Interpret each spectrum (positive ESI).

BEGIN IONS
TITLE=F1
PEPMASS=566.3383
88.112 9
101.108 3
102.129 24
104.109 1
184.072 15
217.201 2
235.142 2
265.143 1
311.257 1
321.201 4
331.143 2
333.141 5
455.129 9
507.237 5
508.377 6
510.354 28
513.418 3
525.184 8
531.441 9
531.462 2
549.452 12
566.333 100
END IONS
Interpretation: Fragments with one fitting formula: 101.108 C5H13N2+, 88.112 C5H14N+. Formula: undetermined. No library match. Observed at 2.3 min.

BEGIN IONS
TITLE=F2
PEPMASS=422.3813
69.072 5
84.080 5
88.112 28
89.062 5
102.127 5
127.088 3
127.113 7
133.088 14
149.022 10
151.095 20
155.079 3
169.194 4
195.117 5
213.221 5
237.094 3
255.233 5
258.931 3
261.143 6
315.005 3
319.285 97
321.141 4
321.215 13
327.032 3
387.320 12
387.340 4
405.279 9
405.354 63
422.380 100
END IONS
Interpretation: Fragments with one fitting formula: 127.113 C8H15O+, 88.112 C5H14N+, 84.080 C5H10N+. Formula: undetermined. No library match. Observed at 2.8 min.

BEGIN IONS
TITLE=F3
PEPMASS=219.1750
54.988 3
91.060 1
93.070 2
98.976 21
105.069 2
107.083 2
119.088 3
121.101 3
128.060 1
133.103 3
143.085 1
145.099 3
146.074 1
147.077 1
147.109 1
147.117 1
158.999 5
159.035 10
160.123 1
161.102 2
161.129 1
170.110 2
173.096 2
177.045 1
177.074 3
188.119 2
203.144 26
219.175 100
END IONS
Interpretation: Composition C15H23O+; not identified further. This scan alone may not settle the call. Observed at 3.2 min.

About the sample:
Organism or sample type: Homo sapiens
Study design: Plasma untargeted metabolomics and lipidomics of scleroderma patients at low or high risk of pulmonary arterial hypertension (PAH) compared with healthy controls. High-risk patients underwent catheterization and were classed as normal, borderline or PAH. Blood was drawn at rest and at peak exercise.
Material: plasma
Treatment: peak exercise
Method: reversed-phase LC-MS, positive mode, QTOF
Clinical group: healthy control
Data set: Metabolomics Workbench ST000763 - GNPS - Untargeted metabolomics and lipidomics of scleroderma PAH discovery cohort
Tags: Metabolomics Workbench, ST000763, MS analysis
